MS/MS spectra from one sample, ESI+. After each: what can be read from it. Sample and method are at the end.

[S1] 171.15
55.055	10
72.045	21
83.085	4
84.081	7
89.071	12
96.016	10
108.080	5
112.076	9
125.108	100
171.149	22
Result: By mass alone: 125.108 C7H13N2+, 112.076 C6H10NO+, 89.071 C3H9N2O+, 84.081 C5H10N+, 72.045 C3H6NO+, 55.055 C4H7+. RT 6.6 min.

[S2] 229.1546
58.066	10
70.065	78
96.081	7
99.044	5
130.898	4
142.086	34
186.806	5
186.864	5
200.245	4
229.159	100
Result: By mass alone: 142.086 C7H12NO2+, 99.044 C5H7O2+, 96.081 C6H10N+, 70.065 C4H8N+, 58.066 C3H8N+. RT 6.6 min.

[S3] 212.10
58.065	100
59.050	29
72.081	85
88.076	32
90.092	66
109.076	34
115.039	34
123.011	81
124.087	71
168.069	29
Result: By mass alone: 115.039 C5H7O3+, 90.092 C4H12NO+, 88.076 C4H10NO+, 72.081 C4H10N+, 58.065 C3H8N+. RT 6.6 min.

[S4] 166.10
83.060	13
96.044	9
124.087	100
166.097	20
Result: Unknown. RT 6.6 min.

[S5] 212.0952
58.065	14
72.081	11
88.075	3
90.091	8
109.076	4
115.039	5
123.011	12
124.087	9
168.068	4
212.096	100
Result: By mass alone: 124.087 C6H10N3+, 109.076 C6H9N2+, 90.091 C4H12NO+, 88.075 C4H10NO+, 72.081 C4H10N+, 58.065 C3H8N+. RT 6.6 min.

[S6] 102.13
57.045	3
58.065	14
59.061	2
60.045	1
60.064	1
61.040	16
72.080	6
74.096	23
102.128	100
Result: No confident match or formula. RT 6.6 min.

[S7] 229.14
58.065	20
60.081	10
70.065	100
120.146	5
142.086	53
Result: By mass alone: 60.081 C3H10N+. RT 6.7 min.

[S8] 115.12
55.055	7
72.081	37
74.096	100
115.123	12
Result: Unassigned. RT 6.7 min.

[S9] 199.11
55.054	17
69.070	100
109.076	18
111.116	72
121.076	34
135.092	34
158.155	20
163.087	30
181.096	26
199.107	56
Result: By mass alone: 111.116 C8H15+, 109.076 C6H9N2+, 69.070 C5H9+, 55.054 C4H7+. RT 6.7 min.

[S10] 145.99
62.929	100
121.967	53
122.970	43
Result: Likely inorganic or metal-containing ion. RT 6.7 min.

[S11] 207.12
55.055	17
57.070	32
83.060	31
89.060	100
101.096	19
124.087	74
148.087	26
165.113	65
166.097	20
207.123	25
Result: By mass alone: 124.087 C6H10N3+, 83.060 C4H7N2+, 57.070 C4H9+, 55.055 C4H7+. RT 6.7 min.

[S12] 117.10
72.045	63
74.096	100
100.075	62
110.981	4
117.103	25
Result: By mass alone: 100.075 C5H10NO+. RT 6.7 min.

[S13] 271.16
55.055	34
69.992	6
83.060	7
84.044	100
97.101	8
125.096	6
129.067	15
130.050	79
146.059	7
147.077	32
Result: By mass alone: 84.044 C4H6NO+, 83.060 C4H7N2+, 55.055 C4H7+. RT 6.8 min.

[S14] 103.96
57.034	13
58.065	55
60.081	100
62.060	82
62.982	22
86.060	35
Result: No annotation. RT 6.8 min.

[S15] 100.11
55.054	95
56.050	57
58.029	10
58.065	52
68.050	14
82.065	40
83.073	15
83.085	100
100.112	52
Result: By mass alone: 83.085 C6H11+. RT 6.8 min.

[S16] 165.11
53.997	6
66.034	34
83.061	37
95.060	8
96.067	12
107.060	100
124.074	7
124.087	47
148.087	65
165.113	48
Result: By mass alone: 83.061 C4H7N2+. RT 6.8 min.

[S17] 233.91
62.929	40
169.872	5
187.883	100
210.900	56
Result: Likely inorganic or metal-containing ion. RT 6.9 min.

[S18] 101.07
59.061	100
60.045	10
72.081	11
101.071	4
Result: By mass alone: 60.045 C2H6NO+, 59.061 C2H7N2+. RT 6.9 min.

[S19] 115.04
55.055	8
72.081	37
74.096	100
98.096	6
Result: By mass alone: 55.055 C4H7+. RT 6.9 min.

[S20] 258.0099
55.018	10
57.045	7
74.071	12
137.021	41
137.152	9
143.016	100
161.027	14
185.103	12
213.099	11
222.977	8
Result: By mass alone: 74.071 C2H8N3+, 57.045 C2H5N2+, 55.018 C3H3O+. RT 6.9 min.

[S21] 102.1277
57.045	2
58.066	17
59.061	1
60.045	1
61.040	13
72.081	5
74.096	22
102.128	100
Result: By mass alone: 74.096 C4H12N+, 72.081 C4H10N+, 58.066 C3H8N+. RT 6.9 min.

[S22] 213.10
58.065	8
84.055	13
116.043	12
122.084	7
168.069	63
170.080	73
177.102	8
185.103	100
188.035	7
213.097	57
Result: By mass alone: 58.065 C3H8N+. RT 6.9 min.

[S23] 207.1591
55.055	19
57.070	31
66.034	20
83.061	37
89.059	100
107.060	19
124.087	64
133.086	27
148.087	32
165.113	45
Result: By mass alone: 148.087 C8H10N3+, 133.086 C6H13O3+, 124.087 C6H10N3+, 107.060 C6H7N2+, 89.059 C4H9O2+, 83.061 C4H7N2+, 66.034 C4H4N+, 57.070 C4H9+. RT 6.9 min.

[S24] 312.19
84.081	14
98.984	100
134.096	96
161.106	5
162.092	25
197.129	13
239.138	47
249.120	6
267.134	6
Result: By mass alone: 134.096 C9H12N+, 84.081 C5H10N+. RT 6.9 min.

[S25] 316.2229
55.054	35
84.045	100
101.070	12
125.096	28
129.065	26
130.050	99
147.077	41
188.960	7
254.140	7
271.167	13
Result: By mass alone: 147.077 C5H11N2O3+, 130.050 C5H8NO3+, 129.065 C5H9N2O2+, 125.096 C8H13O+, 84.045 C4H6NO+, 55.054 C4H7+. RT 6.9 min.

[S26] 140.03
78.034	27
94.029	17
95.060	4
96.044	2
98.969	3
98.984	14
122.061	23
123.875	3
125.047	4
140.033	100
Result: Not annotated. RT 6.9 min.

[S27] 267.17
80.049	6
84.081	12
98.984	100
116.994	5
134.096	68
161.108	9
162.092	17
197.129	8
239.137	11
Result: By mass alone: 134.096 C9H12N+, 84.081 C5H10N+, 80.049 C5H6N+. RT 7.0 min.

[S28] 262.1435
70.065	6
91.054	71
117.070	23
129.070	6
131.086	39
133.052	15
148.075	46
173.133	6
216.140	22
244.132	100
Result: By mass alone: 131.086 C10H11+, 129.070 C10H9+, 117.070 C9H9+, 91.054 C7H7+, 70.065 C4H8N+. RT 7.0 min.

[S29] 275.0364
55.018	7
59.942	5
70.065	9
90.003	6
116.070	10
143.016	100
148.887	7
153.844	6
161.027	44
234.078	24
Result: By mass alone: 70.065 C4H8N+, 55.018 C3H3O+. RT 7.0 min.

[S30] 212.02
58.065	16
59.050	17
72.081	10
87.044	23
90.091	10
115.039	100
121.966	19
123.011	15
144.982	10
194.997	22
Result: Unassigned. RT 7.0 min.

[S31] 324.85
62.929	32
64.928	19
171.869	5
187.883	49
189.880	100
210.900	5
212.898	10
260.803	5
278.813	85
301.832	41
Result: Likely inorganic or metal-containing ion. RT 7.0 min.

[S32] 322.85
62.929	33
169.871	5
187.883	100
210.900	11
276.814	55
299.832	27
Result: Likely inorganic or metal-containing ion. RT 7.0 min.

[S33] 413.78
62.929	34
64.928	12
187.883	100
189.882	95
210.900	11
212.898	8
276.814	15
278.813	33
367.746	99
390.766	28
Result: Likely inorganic or metal-containing ion. RT 7.0 min.

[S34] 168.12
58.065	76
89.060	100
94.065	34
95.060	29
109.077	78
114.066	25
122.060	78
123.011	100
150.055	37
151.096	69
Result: No annotation. RT 7.0 min.

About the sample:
Species: Homo sapiens
Mass spectrometer: Q Exactive
Sample: material: urine; method: pHILIC, Q Exactive, positive mode MS/MS; clinical group: resistant hypertension patients; extract: chloroform/methanol/water (1:3:1); smoking: ExSmoker
Study: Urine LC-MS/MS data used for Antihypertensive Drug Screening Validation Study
